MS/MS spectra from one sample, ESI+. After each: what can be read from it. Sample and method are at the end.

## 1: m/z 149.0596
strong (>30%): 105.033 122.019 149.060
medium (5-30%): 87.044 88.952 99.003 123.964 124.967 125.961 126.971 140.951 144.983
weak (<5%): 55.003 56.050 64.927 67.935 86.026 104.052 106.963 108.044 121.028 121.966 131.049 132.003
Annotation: Likely formula C9H8O2 ([M+H]+, ion C9H9O2+). Observed at 2.1 min.

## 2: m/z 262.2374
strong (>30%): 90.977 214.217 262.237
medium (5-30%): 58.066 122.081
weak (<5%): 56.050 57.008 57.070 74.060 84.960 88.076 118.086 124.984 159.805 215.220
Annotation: Composition C14H32NO3+; not identified further. Class: Organonitrogen compounds. Observed at 2.2 min.
Peak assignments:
56.050 C3H6N+
57.070 C4H9+
58.066 C3H8N+
74.060 C3H8NO+
88.076 C4H10NO+
118.086 C5H12NO2+
122.081 C4H12NO3+
214.217 C13H28NO+
262.237 C14H32NO3+ (precursor)
Ranked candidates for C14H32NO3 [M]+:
0.15 CCCCCCCCCC[N+](O)(CCO)CCO (in silico)
0.85 other

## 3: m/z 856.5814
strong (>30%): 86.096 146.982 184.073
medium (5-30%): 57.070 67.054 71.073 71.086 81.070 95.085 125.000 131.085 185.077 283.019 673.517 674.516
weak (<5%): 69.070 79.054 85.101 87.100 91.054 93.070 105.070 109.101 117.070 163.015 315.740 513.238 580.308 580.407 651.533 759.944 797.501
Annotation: Likely formula C48H84NO8P ([M+Na]+, ion C48H84NNaO8P+). Class: Glycerophospholipids. Observed at 2.3 min.
Peak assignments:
57.070 C4H9+
67.054 C5H7+
71.086 C5H11+
81.070 C6H9+
86.096 C5H12N+
95.085 C7H11+
109.101 C8H13+
131.085 C10H11+
146.982 C2H5NaO4P+

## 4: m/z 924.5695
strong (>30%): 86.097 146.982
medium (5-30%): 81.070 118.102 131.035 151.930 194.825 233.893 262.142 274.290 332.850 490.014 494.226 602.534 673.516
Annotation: No annotation. Observed at 2.4 min.

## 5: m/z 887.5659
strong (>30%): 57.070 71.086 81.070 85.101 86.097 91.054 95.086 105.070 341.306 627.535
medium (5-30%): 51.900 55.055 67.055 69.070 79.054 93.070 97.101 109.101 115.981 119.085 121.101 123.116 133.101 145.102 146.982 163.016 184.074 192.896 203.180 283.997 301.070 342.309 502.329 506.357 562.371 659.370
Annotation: Unknown. Observed at 2.4 min.

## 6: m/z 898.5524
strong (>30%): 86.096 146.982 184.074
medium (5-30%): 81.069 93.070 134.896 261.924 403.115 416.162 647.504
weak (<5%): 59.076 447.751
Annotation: Unassigned. Observed at 2.5 min.

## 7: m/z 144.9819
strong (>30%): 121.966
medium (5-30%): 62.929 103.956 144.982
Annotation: Likely inorganic or metal-containing ion. Observed at 2.8 min.

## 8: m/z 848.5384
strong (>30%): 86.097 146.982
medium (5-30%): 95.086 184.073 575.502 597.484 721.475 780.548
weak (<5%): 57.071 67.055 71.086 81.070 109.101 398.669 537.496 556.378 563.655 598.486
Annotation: Ion formula probably C45H80NNaO10P+. This ion alone may not settle the call. Observed at 3.5 min.
Peak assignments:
81.070 C6H9+
86.097 C5H12N+
95.086 C7H11+
109.101 C8H13+
146.982 C2H5NaO4P+

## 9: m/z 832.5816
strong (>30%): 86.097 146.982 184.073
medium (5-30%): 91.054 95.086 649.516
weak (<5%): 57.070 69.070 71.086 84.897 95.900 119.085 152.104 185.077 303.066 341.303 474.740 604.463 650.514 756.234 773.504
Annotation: Likely formula C46H84NO8P ([M+Na]+, ion C46H84NNaO8P+). Class: Glycerophospholipids. Observed at 4.0 min.
Peak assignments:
86.097 C5H12N+
91.054 C7H7+
95.086 C7H11+
146.982 C2H5NaO4P+

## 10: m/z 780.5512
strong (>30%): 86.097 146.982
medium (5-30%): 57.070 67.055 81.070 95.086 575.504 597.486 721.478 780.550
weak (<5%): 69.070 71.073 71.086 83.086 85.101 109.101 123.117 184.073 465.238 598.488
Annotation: Likely formula C42H80NO8P ([M+Na]+, ion C42H80NNaO8P+). Class: Glycerophospholipids. Observed at 4.0 min.
Peak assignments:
57.070 C4H9+
67.055 C5H7+
71.086 C5H11+
81.070 C6H9+
86.097 C5H12N+
95.086 C7H11+
109.101 C8H13+
146.982 C2H5NaO4P+
575.504 C37H67O4+
721.478 C39H71NaO8P+
780.550 C42H80NNaO8P+ (precursor)

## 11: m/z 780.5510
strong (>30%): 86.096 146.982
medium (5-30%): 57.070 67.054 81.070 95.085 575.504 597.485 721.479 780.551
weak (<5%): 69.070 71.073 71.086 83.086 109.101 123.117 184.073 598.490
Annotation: Likely formula C42H80NO8P ([M+Na]+, ion C42H80NNaO8P+). Class: Glycerophospholipids. Observed at 4.5 min.
Peak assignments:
57.070 C4H9+
67.054 C5H7+
81.070 C6H9+
86.096 C5H12N+
95.085 C7H11+
146.982 C2H5NaO4P+
575.504 C37H67O4+
721.479 C39H71NaO8P+
780.551 C42H80NNaO8P+ (precursor)

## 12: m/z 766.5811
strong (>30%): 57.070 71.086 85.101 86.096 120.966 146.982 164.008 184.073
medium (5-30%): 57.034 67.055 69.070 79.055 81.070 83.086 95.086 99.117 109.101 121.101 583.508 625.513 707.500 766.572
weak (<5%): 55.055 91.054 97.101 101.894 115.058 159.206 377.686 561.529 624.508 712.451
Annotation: Unassigned. Observed at 5.8 min.

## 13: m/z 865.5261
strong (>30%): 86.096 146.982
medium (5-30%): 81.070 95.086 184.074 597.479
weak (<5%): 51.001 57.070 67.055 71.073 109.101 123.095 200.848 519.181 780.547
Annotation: No annotation. Observed at 5.8 min.

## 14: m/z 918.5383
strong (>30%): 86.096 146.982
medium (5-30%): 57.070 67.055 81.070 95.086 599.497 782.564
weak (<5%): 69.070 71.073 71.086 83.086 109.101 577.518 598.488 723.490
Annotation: Unassigned. Observed at 5.8 min.

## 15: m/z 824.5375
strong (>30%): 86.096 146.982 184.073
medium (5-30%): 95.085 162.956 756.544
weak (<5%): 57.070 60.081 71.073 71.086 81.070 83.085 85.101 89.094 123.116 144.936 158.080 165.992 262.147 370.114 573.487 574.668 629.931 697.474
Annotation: Unassigned. Observed at 5.9 min.

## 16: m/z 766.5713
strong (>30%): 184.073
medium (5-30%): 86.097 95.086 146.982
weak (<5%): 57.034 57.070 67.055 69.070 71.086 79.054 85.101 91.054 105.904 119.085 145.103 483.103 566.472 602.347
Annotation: Ion formula probably C44H81NO7P+. Class: Glycerophospholipids. Observed at 6.1 min.
Peak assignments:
71.086 C5H11+
86.097 C5H12N+
95.086 C7H11+
184.073 C5H15NO4P+
